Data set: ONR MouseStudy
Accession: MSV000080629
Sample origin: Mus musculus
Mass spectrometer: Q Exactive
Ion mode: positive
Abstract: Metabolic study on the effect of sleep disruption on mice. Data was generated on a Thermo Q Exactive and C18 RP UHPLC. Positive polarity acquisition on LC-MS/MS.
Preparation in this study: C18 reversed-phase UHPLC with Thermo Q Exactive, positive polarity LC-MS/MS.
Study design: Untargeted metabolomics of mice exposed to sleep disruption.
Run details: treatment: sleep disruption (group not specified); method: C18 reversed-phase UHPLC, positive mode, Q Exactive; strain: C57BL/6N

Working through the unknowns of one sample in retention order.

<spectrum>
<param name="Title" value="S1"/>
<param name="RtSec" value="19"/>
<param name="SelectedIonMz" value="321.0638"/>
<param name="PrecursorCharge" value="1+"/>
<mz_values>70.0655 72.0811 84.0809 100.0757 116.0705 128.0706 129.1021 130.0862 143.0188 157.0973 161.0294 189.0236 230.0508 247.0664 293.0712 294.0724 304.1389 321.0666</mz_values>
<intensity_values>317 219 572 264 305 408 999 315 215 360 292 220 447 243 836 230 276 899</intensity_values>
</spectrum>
Tentative formulas, best first: C13H13N4O4S+ (score 0.16, explains 84%). Fragments with one fitting formula: 116.0705 C5H10NO2+, 84.0809 C5H10N+, 72.0811 C4H10N+, 70.0655 C4H8N+.

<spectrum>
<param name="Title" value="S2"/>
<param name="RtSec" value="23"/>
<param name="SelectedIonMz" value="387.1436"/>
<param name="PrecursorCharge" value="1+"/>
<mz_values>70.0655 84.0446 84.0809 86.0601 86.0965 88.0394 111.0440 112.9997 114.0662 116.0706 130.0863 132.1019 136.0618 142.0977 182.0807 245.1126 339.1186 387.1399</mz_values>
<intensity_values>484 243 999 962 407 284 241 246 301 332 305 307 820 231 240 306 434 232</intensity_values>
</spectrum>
Fragments with one fitting formula: 116.0706 C5H10NO2+, 88.0394 C3H6NO2+, 86.0965 C5H12N+, 86.0601 C4H8NO+, 84.0809 C5H10N+, 84.0446 C4H6NO+, 70.0655 C4H8N+.

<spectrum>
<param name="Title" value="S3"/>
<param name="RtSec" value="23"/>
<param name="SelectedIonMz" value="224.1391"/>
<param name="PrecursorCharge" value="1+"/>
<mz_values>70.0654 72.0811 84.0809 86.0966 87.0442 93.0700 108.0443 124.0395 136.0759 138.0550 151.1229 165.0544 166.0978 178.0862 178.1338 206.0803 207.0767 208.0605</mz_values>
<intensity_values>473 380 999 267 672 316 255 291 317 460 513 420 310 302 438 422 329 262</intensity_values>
<ion>"C4H8N+ (loss of C7H10N2O2)" "C4H10N+ (loss of C7H8N2O2)" "C5H10N+ (loss of C6H8N2O2)" "C5H12N+ (loss of C6H6N2O2)" "C4H7O2+ (loss of C7H11N3)" "C7H9+ (loss of C4H9N3O2)" "C6H6NO+ (loss of C5H12N2O)" "C6H6NO2+ (loss of C5H12N2)" "C8H10NO+ (loss of C3H8N2O)" "C7H8NO2+ (loss of C4H10N2)" "C9H15N2+ (loss of C2H3NO2)" "" "C8H12N3O+ (loss of C3H6O)" "C10H12NO2+ (loss of CH6N2)" "C10H16N3+ (loss of CH2O2)" "" "" ""</ion>
</spectrum>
Ion formula probably C11H18N3O2+. (p = 0.70)

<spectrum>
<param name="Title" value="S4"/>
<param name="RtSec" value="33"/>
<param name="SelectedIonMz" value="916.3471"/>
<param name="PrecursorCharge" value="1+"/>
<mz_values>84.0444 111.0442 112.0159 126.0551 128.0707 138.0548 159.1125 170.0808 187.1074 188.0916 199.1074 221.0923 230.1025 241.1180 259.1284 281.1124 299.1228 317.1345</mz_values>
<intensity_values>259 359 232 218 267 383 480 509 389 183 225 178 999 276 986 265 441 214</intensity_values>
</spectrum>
Fragments with one fitting formula: 126.0551 C6H8NO2+, 111.0442 C6H7O2+, 84.0444 C4H6NO+.

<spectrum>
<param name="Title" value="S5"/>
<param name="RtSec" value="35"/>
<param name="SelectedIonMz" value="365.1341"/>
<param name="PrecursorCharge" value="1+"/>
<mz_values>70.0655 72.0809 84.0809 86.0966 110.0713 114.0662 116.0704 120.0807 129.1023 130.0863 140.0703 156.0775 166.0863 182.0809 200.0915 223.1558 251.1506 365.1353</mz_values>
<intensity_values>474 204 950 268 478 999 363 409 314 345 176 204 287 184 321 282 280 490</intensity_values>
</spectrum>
Fragments with one fitting formula: 120.0807 C8H10N+, 116.0704 C5H10NO2+, 86.0966 C5H12N+, 84.0809 C5H10N+, 72.0809 C4H10N+, 70.0655 C4H8N+.

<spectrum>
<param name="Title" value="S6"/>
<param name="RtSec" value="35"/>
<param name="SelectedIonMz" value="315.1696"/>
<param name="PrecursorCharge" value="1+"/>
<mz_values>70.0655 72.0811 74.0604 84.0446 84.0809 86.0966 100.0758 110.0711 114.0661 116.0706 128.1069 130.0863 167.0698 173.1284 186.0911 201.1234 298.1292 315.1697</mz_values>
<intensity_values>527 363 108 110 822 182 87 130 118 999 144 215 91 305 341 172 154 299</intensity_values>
<ion>"C4H8N+" "C4H10N+" "C3H8NO+" "C4H6NO+" "C5H10N+" "C5H12N+" "C5H10NO+" "" "" "C5H10NO2+ (loss of C13H13NO)" "C7H14NO+ (loss of C11H9NO2)" "C6H12NO2+ (loss of C12H11NO)" "C9H11O3+ (loss of C9H12N2)" "C8H17N2O2+ (loss of C10H6O)" "C12H12NO+ (loss of C6H11NO2)" "C9H17N2O3+ (loss of C9H6)" "" "C18H23N2O3+ precursor"</ion>
</spectrum>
Ion formula probably C18H23N2O3+. The call may need more than this one scan. (p = 0.65)

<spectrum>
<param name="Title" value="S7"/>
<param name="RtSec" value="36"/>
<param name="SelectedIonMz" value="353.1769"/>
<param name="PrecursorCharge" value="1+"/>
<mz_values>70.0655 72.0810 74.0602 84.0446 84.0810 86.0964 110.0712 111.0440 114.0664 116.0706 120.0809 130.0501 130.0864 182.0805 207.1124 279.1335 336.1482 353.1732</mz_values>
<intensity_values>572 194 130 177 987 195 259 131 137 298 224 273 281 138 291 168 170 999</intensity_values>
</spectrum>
Tentative formulas, best first: C14H26N4NaO5+ (score 0.10, explains 96%). Fragments with one fitting formula: 130.0501 C5H8NO3+, 120.0809 C8H10N+, 116.0706 C5H10NO2+, 86.0964 C5H12N+, 84.0810 C5H10N+, 84.0446 C4H6NO+, 74.0602 C3H8NO+, 72.0810 C4H10N+, 70.0655 C4H8N+.

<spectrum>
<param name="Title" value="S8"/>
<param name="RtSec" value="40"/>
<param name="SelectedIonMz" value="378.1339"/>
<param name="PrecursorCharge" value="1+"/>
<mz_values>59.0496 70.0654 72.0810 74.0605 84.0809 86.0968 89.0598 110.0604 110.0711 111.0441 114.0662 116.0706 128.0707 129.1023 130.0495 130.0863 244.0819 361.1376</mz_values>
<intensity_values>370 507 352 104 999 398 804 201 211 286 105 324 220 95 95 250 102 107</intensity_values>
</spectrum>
Fragments with one fitting formula: 130.0495 C5H8NO3+, 128.0707 C6H10NO2+, 116.0706 C5H10NO2+, 110.0711 C5H8N3+, 110.0604 C6H8NO+, 89.0598 C4H9O2+, 86.0968 C5H12N+, 84.0809 C5H10N+, 74.0605 C3H8NO+, 72.0810 C4H10N+, 70.0654 C4H8N+, 59.0496 C3H7O+.

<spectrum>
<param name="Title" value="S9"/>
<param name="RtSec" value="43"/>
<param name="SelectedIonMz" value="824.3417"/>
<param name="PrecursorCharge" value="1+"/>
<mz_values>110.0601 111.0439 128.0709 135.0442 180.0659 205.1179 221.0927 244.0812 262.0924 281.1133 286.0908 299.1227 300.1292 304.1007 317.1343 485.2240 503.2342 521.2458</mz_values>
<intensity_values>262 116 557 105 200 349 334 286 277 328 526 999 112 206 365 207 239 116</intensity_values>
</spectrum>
Fragments with one fitting formula: 128.0709 C6H10NO2+.

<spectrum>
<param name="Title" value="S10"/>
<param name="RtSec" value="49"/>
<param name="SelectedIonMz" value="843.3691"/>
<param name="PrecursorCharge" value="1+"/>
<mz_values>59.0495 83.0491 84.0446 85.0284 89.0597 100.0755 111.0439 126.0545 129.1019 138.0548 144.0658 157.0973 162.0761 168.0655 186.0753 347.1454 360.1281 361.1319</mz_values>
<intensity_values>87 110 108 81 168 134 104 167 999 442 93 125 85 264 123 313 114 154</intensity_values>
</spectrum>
Fragments with one fitting formula: 144.0658 C6H10NO3+, 89.0597 C4H9O2+, 85.0284 C4H5O2+, 84.0446 C4H6NO+, 59.0495 C3H7O+.

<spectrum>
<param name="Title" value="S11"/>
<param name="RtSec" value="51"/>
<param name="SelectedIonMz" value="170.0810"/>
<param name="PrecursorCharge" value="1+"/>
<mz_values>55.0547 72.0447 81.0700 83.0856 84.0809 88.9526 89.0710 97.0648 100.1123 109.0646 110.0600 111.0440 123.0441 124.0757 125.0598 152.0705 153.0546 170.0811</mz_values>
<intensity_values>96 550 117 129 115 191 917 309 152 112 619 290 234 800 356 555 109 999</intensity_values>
<ion>"C4H7+ (loss of C4H5NO3)" "C3H6NO+ (loss of C5H6O2)" "C6H9+ (loss of C2H3NO3)" "C6H11+ (loss of C2HNO3)" "C5H10N+ (loss of C3H2O3)" "" "" "C6H9O+ (loss of C2H3NO2)" "" "C7H9O+ (loss of CH3NO2)" "C6H8NO+ (loss of C2H4O2)" "C6H7O2+ (loss of C2H5NO)" "C7H7O2+ (loss of CH5NO)" "C7H10NO+ (loss of CH2O2)" "C7H9O2+ (loss of CH3NO)" "C8H10NO2+ (loss of H2O)" "C8H9O3+ (loss of NH3)" "C8H12NO3+ precursor"</ion>
</spectrum>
Composition C8H12NO3+; not identified further. (p = 0.99)

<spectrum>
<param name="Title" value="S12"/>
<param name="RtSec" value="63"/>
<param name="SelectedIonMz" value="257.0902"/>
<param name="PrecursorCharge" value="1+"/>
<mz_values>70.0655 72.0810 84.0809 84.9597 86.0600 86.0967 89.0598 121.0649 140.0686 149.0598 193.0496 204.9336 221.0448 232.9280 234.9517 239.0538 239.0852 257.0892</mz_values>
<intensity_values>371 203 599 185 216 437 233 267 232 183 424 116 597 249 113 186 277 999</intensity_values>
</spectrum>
Likely metal adduct ion. (p = 0.59)

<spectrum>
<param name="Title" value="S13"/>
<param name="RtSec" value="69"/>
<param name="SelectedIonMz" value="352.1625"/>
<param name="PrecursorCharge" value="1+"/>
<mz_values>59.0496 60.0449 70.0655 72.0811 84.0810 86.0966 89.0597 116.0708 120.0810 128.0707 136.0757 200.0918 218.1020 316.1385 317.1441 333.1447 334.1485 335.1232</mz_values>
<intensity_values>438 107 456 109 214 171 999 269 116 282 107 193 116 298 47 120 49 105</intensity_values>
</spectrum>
Tentative formulas, best first: C13H27N3O6P+ (score 0.33, explains 88%). Fragments with one fitting formula: 120.0810 C8H10N+, 116.0708 C5H10NO2+, 89.0597 C4H9O2+, 86.0966 C5H12N+, 84.0810 C5H10N+, 72.0811 C4H10N+, 70.0655 C4H8N+, 60.0449 C2H6NO+, 59.0496 C3H7O+.

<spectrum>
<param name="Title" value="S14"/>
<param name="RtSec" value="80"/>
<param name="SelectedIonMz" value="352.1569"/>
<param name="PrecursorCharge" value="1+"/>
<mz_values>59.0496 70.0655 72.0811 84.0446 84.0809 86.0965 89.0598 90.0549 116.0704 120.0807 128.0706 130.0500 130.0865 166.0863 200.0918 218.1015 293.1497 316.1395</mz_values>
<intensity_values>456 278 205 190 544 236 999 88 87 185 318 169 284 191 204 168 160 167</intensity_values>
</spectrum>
Fragments with one fitting formula: 130.0865 C6H12NO2+, 130.0500 C5H8NO3+, 120.0807 C8H10N+, 116.0704 C5H10NO2+, 90.0549 C3H8NO2+, 89.0598 C4H9O2+, 86.0965 C5H12N+, 84.0809 C5H10N+, 84.0446 C4H6NO+, 72.0811 C4H10N+, 70.0655 C4H8N+, 59.0496 C3H7O+.

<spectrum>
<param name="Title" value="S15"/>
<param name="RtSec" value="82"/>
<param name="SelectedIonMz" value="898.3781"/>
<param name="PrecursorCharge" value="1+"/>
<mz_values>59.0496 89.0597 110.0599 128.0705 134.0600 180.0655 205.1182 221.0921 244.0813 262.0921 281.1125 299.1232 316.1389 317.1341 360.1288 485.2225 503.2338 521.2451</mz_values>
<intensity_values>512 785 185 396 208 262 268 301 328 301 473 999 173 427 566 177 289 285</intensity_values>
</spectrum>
Fragments with one fitting formula: 89.0597 C4H9O2+, 59.0496 C3H7O+.

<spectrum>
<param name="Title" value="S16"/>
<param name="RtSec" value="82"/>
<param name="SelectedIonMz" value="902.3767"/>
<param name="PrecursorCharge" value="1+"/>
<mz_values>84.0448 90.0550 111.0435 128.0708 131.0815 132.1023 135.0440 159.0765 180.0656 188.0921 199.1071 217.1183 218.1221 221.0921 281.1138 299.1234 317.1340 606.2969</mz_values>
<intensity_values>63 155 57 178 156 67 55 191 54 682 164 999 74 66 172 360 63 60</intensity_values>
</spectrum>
Fragments with one fitting formula: 132.1023 C6H14NO2+, 131.0815 C5H11N2O2+, 128.0708 C6H10NO2+, 90.0550 C3H8NO2+, 84.0448 C4H6NO+.

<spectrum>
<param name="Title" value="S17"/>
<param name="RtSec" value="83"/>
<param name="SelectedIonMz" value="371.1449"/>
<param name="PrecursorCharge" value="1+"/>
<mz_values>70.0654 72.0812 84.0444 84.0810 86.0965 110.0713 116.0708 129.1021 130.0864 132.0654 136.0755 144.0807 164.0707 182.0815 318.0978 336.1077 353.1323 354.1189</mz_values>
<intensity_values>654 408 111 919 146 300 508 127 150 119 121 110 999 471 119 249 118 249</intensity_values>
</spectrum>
Tentative formulas, best first: C16H23N2O8+ (score 0.85, explains 95%). The first would be C16H22N2O8 as [M+H]+. If C16H23N2O8+: peaks explained: 354.1189 C16H20NO8+, 353.1323 C16H21N2O7+, 336.1077 C16H18NO7+, 318.0978 C16H16NO6+, 182.0815 C9H12NO3+, 164.0707 C9H10NO2+, 144.0807 C10H10N+, 136.0755 C8H10NO+, 132.0654 C5H10NO3+, 130.0864 C6H12NO2+, 129.1021 C6H13N2O+, 116.0708 C5H10NO2+, 86.0965 C5H12N+, 84.0810 C5H10N+, 84.0444 C4H6NO+, 72.0812 C4H10N+, 70.0654 C4H8N+. Precursor loses NH3 to 354.1189, H2O + NH3 to 336.1077.

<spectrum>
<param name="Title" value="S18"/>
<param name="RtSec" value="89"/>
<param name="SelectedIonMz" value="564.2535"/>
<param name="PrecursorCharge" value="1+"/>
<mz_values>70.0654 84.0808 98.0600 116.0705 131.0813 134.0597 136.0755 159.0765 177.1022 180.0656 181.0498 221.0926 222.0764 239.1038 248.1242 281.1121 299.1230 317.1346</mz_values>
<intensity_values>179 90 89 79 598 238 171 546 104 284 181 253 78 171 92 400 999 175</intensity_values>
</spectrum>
Fragments with one fitting formula: 131.0813 C5H11N2O2+, 116.0705 C5H10NO2+, 84.0808 C5H10N+, 70.0654 C4H8N+.

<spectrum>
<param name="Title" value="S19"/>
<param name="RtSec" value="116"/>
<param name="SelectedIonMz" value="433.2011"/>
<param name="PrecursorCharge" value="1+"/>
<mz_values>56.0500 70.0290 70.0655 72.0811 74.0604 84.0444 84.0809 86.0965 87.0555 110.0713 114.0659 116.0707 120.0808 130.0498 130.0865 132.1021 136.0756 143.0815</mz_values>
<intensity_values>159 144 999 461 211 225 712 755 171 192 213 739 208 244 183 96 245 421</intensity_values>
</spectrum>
Fragments with one fitting formula: 143.0815 C6H11N2O2+, 132.1021 C6H14NO2+, 130.0865 C6H12NO2+, 130.0498 C5H8NO3+, 120.0808 C8H10N+, 116.0707 C5H10NO2+, 114.0659 C4H8N3O+, 87.0555 C3H7N2O+, 86.0965 C5H12N+, 84.0809 C5H10N+, 84.0444 C4H6NO+, 74.0604 C3H8NO+, 72.0811 C4H10N+, 70.0655 C4H8N+, 70.0290 C3H4NO+, 56.0500 C3H6N+.

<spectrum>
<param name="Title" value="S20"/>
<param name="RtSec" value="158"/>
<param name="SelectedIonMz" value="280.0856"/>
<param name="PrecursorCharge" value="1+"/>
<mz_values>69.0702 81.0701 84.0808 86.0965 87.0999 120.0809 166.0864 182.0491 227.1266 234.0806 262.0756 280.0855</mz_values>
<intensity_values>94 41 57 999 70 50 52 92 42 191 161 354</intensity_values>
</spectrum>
Precursor loses H2O to 262.0756, CH2O2 to 234.0806. Fragments with one fitting formula: 120.0809 C8H10N+, 86.0965 C5H12N+, 84.0808 C5H10N+, 69.0702 C5H9+.

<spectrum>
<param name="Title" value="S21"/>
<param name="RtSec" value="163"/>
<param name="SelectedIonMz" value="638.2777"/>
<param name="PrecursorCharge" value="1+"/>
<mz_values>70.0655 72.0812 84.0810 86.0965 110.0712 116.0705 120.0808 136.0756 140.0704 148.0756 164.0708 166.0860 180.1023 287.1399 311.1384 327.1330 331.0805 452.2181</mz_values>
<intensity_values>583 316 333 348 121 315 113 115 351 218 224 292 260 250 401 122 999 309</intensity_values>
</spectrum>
Fragments with one fitting formula: 120.0808 C8H10N+, 116.0705 C5H10NO2+, 86.0965 C5H12N+, 84.0810 C5H10N+, 72.0812 C4H10N+, 70.0655 C4H8N+.

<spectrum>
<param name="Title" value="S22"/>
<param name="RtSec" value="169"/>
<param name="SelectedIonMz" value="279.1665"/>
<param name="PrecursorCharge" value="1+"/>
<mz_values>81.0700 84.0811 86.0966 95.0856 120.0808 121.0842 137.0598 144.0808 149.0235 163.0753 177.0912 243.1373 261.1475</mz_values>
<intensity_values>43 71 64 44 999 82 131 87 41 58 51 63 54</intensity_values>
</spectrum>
Fragments with one fitting formula: 86.0966 C5H12N+, 84.0811 C5H10N+.

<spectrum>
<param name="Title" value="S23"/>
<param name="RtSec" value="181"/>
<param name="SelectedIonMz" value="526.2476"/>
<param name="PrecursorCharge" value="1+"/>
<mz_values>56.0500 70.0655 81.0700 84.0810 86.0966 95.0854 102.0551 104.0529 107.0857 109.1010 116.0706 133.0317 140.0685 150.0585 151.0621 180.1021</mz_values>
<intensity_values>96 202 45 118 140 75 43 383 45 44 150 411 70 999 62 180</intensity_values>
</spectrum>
Tentative formulas, best first: C26H40NO8S+ (score 0.11, explains 96%). Fragments with one fitting formula: 116.0706 C5H10NO2+, 95.0854 C7H11+, 86.0966 C5H12N+, 84.0810 C5H10N+, 70.0655 C4H8N+, 56.0500 C3H6N+.

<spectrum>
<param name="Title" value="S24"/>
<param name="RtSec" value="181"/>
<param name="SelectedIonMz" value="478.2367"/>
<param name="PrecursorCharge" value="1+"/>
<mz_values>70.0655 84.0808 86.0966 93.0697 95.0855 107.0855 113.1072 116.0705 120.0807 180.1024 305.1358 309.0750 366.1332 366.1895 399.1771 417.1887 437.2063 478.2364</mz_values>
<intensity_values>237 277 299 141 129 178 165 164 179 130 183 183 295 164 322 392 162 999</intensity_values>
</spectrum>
Fragments with one fitting formula: 120.0807 C8H10N+, 116.0705 C5H10NO2+, 113.1072 C6H13N2+, 107.0855 C8H11+, 95.0855 C7H11+, 93.0697 C7H9+, 86.0966 C5H12N+, 84.0808 C5H10N+, 70.0655 C4H8N+.

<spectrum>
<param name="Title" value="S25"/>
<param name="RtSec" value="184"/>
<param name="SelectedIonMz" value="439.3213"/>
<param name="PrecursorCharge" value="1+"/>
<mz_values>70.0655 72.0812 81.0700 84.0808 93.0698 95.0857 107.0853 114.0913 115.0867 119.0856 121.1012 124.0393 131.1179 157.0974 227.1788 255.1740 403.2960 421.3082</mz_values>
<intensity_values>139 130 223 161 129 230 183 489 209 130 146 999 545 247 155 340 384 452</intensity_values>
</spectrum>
Fragments with one fitting formula: 119.0856 C9H11+, 115.0867 C5H11N2O+, 107.0853 C8H11+, 95.0857 C7H11+, 93.0698 C7H9+, 84.0808 C5H10N+, 81.0700 C6H9+, 72.0812 C4H10N+, 70.0655 C4H8N+.
